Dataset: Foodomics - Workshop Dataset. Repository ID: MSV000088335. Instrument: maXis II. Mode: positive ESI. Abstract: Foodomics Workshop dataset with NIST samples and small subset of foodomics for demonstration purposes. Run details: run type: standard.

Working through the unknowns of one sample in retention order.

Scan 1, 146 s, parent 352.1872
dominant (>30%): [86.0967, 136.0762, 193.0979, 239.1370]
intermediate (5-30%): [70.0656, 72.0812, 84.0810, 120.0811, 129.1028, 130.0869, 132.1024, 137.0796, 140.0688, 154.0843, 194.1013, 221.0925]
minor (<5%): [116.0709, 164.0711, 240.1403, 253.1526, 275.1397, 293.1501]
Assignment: Tentatively Gly-Tyr-Ile, CCC(C)C(NC(=O)C(Cc1ccc(O)cc1)NC(=O)CN)C(=O)O or a related isomer (C17H25N3O5, [M+H]+).
Fragment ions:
70.0656: C4H8N+
72.0812: C4H10N+
84.0810: C5H10N+
86.0967: C5H12N+
116.0709: C5H10NO2+
120.0811: C8H10N+
129.1028: C6H13N2O+
130.0869: C6H12NO2+
132.1024: C6H14NO2+
136.0762: C8H10NO+
164.0711: C9H10NO2+
193.0979: C10H13N2O2+
221.0925: C11H13N2O3+
275.1397: C15H19N2O3+ loss of C2H7NO2
293.1501: C15H21N2O4+ loss of C2H5NO
Structure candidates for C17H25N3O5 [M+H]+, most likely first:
Gly-Tyr-Leu, CC(C)CC(NC(=O)C(Cc1ccc(O)cc1)NC(=O)CN)C(=O)O (23%)
Gly-Tyr-Ile, CCC(C)C(NC(=O)C(Cc1ccc(O)cc1)NC(=O)CN)C(=O)O (17%)
something else (60%)

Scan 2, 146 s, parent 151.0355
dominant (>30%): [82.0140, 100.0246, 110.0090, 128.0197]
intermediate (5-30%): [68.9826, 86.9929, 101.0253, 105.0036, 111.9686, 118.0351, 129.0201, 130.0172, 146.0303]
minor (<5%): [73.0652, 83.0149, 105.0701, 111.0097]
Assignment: Likely magnesium adduct ion: MgC5H7N2O2+.

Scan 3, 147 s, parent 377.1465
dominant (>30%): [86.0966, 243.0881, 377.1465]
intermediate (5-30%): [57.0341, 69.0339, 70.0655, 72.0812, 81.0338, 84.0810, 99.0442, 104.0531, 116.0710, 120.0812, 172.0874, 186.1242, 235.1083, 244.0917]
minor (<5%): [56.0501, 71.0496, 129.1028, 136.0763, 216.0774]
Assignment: Likely Riboflavin, Cc1cc2nc3c(=O)[nH]c(=O)nc-3n(CC(O)C(O)C(O)CO)c2cc1C (C17H20N4O6, [M+H]+). Class: Pteridines and derivatives.
Fragment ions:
56.0501: C3H6N+
57.0341: C3H5O+
69.0339: C4H5O+
70.0655: C4H8N+
71.0496: C4H7O+
72.0812: C4H10N+
81.0338: C5H5O+
84.0810: C5H10N+
86.0966: C5H12N+
99.0442: C5H7O2+
116.0710: C5H10NO2+
120.0812: C8H10N+
129.1028: C6H13N2O+
136.0763: C8H10NO+
172.0874: C10H10N3+
186.1242: C8H16N3O2+
216.0774: C11H10N3O2+
235.1083: C12H15N2O3+
243.0881: C12H11N4O2+ from *n1c2nc(=O)[nH]c(=O)c-2nc2cc(C)c(C)cc21
377.1465: C17H21N4O6+ precursor
Structure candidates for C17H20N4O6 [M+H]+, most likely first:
Riboflavin, Cc1cc2nc3c(=O)[nH]c(=O)nc-3n(CC(O)C(O)C(O)CO)c2cc1C (72%)
Cc1cc2nc3[nH]c(=O)n(CC(O)C(O)C(O)CO)c(=O)c3nc2cc1C (10%)
Cc1cc2nc(-c3nnco3)c(=O)n(CC(O)C(O)C(O)CO)c2cc1C (7%)
Cc1cccc2c1nc1c(=O)n(C)c(=O)nc-1n2CC(O)C(O)C(O)CO (4%)
something else (7%)

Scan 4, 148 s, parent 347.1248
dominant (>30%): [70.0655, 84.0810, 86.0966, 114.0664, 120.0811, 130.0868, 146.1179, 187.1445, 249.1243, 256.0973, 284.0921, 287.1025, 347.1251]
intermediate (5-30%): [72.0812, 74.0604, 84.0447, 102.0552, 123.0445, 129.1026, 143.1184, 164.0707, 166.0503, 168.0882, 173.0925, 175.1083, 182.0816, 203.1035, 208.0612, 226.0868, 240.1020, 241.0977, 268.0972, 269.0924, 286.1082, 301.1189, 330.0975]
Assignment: Neutral losses: NH3 to 330.0975, CH2O2 to 301.1189. Ranked ion formulas (unconfirmed): C17H19N2O6+, score 0.86. The first would be C17H18N2O6 as [M+H]+. Assuming C17H19N2O6+: fragments: 330.0975 C17H16NO6+, 301.1189 C16H17N2O4+, 287.1025 C15H15N2O4+, 286.1082 C16H16NO4+, 284.0921 C16H14NO4+, 269.0924 C15H13N2O3+, 268.0972 C16H14NO3+, 256.0973 C15H14NO3+, 249.1243 C13H17N2O3+, 241.0977 C14H13N2O2+, 240.1020 C15H14NO2+, 226.0868 C14H12NO2+, 208.0612 C10H10NO4+, 182.0816 C9H12NO3+, 173.0925 C7H13N2O3+, 166.0503 C8H8NO3+, 164.0707 C9H10NO2+, 130.0868 C6H12NO2+, 129.1026 C6H13N2O+, 123.0445 C7H7O2+, 120.0811 C8H10N+, 102.0552 C4H8NO2+, 86.0966 C5H12N+, 84.0810 C5H10N+, 84.0447 C4H6NO+, 74.0604 C3H8NO+, 72.0812 C4H10N+, 70.0655 C4H8N+.

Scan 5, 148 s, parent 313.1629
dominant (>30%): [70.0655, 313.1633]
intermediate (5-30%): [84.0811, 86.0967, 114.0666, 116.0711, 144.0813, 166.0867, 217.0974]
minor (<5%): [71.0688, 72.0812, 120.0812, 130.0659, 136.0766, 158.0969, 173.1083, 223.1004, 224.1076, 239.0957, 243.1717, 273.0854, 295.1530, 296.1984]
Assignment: Fragments with one fitting formula: 158.0969 C11H12N+, 144.0813 C10H10N+, 116.0711 C5H10NO2+, 114.0666 C4H8N3O+, 86.0967 C5H12N+, 84.0811 C5H10N+, 72.0812 C4H10N+, 70.0655 C4H8N+. Commonly read as 86.0967 (leucine or isoleucine immonium), 84.0811 (lysine or pipecolate immonium), 70.0655 (proline immonium), though other structures fit.

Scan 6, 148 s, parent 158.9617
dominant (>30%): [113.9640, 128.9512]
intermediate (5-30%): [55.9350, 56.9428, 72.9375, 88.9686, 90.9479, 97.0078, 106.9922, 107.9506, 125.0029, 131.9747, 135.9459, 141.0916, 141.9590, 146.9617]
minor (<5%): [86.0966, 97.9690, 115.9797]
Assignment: Likely inorganic or metal-containing ion.

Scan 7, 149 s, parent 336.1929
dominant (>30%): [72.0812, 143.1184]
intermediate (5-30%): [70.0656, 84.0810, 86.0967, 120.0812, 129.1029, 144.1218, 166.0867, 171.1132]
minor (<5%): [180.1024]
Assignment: Tentatively Ala-Val-Phe, CC(N)C(=O)NC(C(=O)NC(Cc1ccccc1)C(=O)O)C(C)C or a related isomer (C17H25N3O4, [M+H]+). Class: Polypeptides.
Fragment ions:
70.0656: C4H8N+
72.0812: C4H10N+
84.0810: C5H10N+
86.0967: C5H12N+
120.0812: C8H10N+
129.1029: C6H13N2O+
143.1184: C7H15N2O+
166.0867: C9H12NO2+
171.1132: C8H15N2O2+
180.1024: C10H14NO2+
Structure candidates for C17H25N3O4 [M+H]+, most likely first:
Ala-Val-Phe, CC(N)C(=O)NC(C(=O)NC(Cc1ccccc1)C(=O)O)C(C)C (25%)
Val-Ala-Phe, CC(NC(=O)C(N)C(C)C)C(=O)NC(Cc1ccccc1)C(=O)O (7%)
something else (68%)

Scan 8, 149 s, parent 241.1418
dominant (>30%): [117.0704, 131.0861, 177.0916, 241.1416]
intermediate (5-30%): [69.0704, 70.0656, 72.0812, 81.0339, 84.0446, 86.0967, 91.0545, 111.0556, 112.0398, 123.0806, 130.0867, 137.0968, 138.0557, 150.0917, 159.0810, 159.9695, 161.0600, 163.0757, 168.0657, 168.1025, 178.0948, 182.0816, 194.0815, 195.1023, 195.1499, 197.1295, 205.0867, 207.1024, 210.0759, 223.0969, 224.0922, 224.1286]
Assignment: Fragments with one fitting formula: 168.1025 C9H14NO2+, 168.0657 C8H10NO3+, 123.0806 C8H11O+, 91.0545 C7H7+, 86.0967 C5H12N+, 72.0812 C4H10N+, 70.0656 C4H8N+, 69.0704 C5H9+. Commonly read as 86.0967 (leucine or isoleucine immonium), though other structures fit.
